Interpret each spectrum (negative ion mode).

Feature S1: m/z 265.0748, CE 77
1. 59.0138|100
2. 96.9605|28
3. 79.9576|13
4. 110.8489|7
Likely formula C10H18O6S ([M-H]-, ion C10H17O6S-). A better scan would help confirm this. Confidence 0.74. It comes off at 2.1 min.
Peak formulas, by exact mass: 59.0138 C2H3O2- | 96.9605 HO4S-

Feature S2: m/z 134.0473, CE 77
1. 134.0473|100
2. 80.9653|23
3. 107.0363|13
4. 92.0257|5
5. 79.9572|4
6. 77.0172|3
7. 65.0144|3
The ion is C5H4N5-. It comes off at 2.0 min.

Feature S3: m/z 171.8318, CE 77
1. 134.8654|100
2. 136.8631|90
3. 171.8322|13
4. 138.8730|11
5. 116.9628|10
Likely inorganic or metal-containing ion. A better scan would help confirm this. Confidence 0.78. It comes off at 2.1 min.

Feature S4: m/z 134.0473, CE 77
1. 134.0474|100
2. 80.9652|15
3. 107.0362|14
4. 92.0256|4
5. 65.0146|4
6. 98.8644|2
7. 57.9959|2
The ion is C5H4N5-. Confidence 1.00. It comes off at 2.2 min.
Peak formulas, by exact mass: 65.0146 C3HN2- | 92.0256 C4H2N3- | 107.0362 C4H3N4- | 134.0474 C5H4N5- precursor

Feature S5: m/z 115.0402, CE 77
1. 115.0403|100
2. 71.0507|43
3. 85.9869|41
The ion is C5H7O3-. A better scan would help confirm this. Confidence 0.98. It comes off at 2.1 min.
Ranked candidates for C5H8O3 [M-H]-: 5-oxopentanoate, O=CCCCC(=O)O: 10% | 3-Oxopentanoic acid, CCC(=O)CC(=O)O: 3% | other: 87%
Peak formulas, by exact mass: 71.0507 C4H7O- | 115.0403 C5H7O3- precursor

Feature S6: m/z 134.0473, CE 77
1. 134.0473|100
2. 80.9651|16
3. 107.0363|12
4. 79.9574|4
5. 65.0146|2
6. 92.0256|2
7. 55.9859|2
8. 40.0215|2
The ion is C5H4N5-. It comes off at 2.1 min.

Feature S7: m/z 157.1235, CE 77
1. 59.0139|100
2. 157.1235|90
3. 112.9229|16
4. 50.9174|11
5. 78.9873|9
Likely formula C9H18O2 ([M-H]-, ion C9H17O2-). Confidence 0.80. The spectrum may be mixed. It comes off at 2.0 min.
Ranked candidates for C9H18O2 [M-H]-: Heptyl acetate, CCCCCCCOC(C)=O: 28% | other: 72%
Peak formulas, by exact mass: 59.0139 C2H3O2- | 157.1235 C9H17O2- precursor

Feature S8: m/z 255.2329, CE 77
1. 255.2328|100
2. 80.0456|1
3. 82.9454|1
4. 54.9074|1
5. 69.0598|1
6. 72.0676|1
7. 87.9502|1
Ion formula probably C16H31O2-. May be an in-source fragment. It comes off at 2.1 min.

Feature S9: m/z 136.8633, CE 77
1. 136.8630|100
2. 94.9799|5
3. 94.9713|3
Likely inorganic or metal-containing ion. A better scan would help confirm this. Confidence 0.78. The spectrum may be mixed. It comes off at 2.2 min.

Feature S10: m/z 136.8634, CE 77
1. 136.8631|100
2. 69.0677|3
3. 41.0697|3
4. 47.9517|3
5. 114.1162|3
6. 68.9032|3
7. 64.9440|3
Likely inorganic or metal-containing ion. A better scan would help confirm this. Confidence 0.78. It comes off at 2.0 min.

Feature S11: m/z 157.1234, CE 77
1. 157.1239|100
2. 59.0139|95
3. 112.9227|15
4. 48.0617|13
Likely formula C9H18O2 ([M-H]-, ion C9H17O2-). Confidence 0.84. The spectrum may be mixed. It comes off at 2.1 min.
Ranked candidates for C9H18O2 [M-H]-: Heptyl acetate, CCCCCCCOC(C)=O: 28% | other: 72%
Peak formulas, by exact mass: 59.0139 C2H3O2- | 157.1239 C9H17O2- precursor

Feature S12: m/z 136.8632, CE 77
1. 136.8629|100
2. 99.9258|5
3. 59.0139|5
Likely inorganic or metal-containing ion. A better scan would help confirm this. Confidence 0.78. It comes off at 2.1 min.

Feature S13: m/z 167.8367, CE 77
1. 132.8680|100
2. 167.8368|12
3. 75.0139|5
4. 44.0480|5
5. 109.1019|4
Likely inorganic or metal-containing ion. Confidence 0.65. It comes off at 2.1 min.

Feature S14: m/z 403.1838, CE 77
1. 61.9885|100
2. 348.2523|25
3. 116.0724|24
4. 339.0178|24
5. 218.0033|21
Candidate ion formulas, none certain: C16H27N4O8- (34% of fragment height). It comes off at 2.1 min.

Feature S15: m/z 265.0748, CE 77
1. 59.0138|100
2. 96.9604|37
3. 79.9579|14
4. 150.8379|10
Likely formula C10H18O6S ([M-H]-, ion C10H17O6S-). A better scan would help confirm this. Confidence 0.74. It comes off at 2.1 min.
Peak formulas, by exact mass: 59.0138 C2H3O2- | 96.9604 HO4S-

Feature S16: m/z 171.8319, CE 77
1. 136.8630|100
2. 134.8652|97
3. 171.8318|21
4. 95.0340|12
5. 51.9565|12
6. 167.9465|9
Likely inorganic or metal-containing ion. A better scan would help confirm this. Confidence 0.78. It comes off at 2.0 min.

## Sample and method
Instrument: Thermo Orbitrap Exploris 240
Preparation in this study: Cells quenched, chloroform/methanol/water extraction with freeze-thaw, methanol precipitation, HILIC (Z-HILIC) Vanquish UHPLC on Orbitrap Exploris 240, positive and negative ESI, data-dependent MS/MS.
Run type: pooled QC
This injection: material: Bacterial cells
Data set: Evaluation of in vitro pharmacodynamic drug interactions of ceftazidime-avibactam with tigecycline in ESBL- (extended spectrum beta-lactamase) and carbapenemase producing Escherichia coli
